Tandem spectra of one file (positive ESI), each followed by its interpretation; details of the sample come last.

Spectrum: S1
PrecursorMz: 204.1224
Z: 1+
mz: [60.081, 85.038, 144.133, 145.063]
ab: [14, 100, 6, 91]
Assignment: The ion is C9H18NO4+. A better scan would help confirm this. tR 2.3 min.

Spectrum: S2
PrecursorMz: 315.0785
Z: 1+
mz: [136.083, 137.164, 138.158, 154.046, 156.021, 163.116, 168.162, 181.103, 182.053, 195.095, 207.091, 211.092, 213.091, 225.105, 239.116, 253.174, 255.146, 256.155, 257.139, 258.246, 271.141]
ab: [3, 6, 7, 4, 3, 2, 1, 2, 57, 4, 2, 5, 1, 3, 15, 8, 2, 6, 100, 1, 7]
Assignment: Tentative composition C10H16N2NaO8+. A better scan would help confirm this. Much of the strong signal is not assigned to this ion. tR 2.4 min.

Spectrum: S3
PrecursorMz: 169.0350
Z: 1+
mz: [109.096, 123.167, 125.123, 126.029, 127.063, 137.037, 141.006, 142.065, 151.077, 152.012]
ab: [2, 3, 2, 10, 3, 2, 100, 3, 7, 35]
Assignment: Tentative composition C5H5N4O3+. A better scan would help confirm this. Much of the strong signal is not assigned to this ion. tR 3.0 min.

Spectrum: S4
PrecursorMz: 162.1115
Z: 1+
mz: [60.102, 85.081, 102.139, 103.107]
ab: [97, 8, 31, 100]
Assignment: Tentative composition C7H16NO3+. A better scan would help confirm this. Much of the strong signal is not assigned to this ion. tR 2.1 min.

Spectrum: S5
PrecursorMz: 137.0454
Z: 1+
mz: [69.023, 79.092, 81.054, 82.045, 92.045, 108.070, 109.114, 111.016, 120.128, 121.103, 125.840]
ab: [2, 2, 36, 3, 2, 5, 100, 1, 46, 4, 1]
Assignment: Tentative composition C5H5N4O+. A better scan would help confirm this. Much of the strong signal is not assigned to this ion. tR 3.7 min.

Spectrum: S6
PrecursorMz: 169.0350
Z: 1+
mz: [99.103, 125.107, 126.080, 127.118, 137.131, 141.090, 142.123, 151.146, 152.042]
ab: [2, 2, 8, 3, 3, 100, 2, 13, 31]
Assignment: Tentative composition C5H5N4O3+. A better scan would help confirm this. Much of the strong signal is not assigned to this ion. tR 3.8 min.

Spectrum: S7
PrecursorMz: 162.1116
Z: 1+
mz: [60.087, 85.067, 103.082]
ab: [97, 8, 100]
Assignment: Tentative composition C7H16NO3+. A better scan would help confirm this. Much of the strong signal is not assigned to this ion. tR 2.1 min.

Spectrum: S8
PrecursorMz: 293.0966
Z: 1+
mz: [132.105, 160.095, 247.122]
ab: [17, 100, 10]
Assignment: The ion is C10H17N2O8+. A better scan would help confirm this. Much of the strong signal is not assigned to this ion. tR 2.0 min.

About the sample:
Mass spectrometer: LTQ Orbitrap Velos (Thermo Scientific)
This injection: run type: pooled QC
Title: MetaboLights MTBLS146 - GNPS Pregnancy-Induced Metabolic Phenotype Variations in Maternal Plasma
Keywords: Homo sapiens
Accession: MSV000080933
